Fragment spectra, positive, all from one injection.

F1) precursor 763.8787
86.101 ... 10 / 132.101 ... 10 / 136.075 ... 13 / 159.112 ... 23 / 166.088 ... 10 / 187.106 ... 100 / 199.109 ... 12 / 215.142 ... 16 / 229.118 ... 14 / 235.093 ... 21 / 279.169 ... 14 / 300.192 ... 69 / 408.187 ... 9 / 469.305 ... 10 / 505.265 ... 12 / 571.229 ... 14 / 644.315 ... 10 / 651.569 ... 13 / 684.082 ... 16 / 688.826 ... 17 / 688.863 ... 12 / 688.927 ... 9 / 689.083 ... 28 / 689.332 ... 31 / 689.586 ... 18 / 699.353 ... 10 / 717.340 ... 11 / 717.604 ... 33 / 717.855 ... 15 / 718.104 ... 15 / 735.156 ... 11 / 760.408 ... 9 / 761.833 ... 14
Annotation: By mass alone: 136.075 C8H10NO+, 132.101 C6H14NO2+. Formula: undetermined. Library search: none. It comes off at 269 s.

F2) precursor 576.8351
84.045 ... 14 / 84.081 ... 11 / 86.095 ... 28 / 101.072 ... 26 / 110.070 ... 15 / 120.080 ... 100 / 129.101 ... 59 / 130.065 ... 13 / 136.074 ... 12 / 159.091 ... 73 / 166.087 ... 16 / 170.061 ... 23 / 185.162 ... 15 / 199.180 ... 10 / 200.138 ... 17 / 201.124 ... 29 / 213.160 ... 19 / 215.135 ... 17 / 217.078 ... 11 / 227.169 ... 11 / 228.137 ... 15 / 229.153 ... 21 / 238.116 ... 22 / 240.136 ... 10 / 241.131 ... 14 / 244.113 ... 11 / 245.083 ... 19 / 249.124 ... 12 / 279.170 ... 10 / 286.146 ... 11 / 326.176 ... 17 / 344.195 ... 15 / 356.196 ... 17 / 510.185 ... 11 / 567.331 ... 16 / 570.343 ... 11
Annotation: By mass alone: 159.091 C10H11N2+, 130.065 C9H8N+, 120.080 C8H10N+, 84.081 C5H10N+, 84.045 C4H6NO+. Commonly read as 159.091 (tryptophan immonium), 120.080 (phenylalanine immonium), though other structures fit. Formula: undetermined. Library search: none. It comes off at 311 s.

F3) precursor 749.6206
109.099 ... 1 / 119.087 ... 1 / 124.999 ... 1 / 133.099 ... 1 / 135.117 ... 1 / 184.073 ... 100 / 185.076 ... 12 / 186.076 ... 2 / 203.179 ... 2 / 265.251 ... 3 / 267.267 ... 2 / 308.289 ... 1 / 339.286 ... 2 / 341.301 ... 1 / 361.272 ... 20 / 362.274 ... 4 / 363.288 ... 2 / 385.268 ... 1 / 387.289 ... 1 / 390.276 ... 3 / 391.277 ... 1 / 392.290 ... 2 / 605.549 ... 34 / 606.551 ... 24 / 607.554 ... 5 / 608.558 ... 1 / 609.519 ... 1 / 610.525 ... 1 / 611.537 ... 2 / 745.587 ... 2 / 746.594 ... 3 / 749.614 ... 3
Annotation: A weak lead: PC O-34:0, C42H86NO7P, [M+H]+. What was isolated is the M+1 isotope of that ion. It comes off at 536 s.

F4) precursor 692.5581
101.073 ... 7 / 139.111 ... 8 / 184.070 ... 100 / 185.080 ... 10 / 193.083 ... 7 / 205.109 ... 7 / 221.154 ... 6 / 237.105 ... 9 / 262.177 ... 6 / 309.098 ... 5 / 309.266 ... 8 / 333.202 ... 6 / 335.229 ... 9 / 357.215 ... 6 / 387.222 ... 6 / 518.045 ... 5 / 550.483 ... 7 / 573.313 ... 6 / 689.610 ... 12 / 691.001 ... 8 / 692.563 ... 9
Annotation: The ion is C38H79NO7P+. It comes off at 776 s.

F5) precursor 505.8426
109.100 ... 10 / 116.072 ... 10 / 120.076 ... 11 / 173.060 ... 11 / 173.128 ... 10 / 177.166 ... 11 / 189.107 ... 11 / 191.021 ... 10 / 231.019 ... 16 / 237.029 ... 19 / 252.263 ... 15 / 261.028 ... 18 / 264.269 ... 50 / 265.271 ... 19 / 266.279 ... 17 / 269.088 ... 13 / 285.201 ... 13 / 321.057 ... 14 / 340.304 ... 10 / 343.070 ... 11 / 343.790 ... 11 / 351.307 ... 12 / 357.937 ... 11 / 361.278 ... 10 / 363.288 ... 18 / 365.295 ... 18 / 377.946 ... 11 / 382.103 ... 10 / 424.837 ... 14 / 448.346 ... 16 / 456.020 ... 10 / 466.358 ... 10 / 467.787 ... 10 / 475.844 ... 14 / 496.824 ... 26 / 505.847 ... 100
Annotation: Mass differences fit C6H10O5 to 343.790. By mass alone: 173.128 C8H17N2O2+. Formula: undetermined. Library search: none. It comes off at 804 s.

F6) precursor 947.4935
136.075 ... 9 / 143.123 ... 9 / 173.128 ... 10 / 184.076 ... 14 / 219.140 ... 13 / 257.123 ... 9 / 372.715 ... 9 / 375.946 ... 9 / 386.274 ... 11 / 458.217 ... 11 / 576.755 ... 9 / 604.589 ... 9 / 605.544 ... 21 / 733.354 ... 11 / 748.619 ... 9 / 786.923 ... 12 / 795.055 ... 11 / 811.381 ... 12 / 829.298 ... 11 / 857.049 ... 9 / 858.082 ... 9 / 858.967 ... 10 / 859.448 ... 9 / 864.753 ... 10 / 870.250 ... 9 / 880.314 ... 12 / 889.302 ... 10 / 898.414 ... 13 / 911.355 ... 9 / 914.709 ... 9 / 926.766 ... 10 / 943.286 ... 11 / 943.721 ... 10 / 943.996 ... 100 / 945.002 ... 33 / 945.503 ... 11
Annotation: By mass alone: 173.128 C8H17N2O2+, 136.075 C8H10NO+. Formula: undetermined. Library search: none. It comes off at 810 s.

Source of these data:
Organism: Homo sapiens
Instrument: maXis
Clinical group: cystic fibrosis
Method: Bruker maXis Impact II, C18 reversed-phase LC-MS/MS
Material: sputum
Extract: ethyl acetate and methanol
Data set: Longitudinal CF Sputum Samples
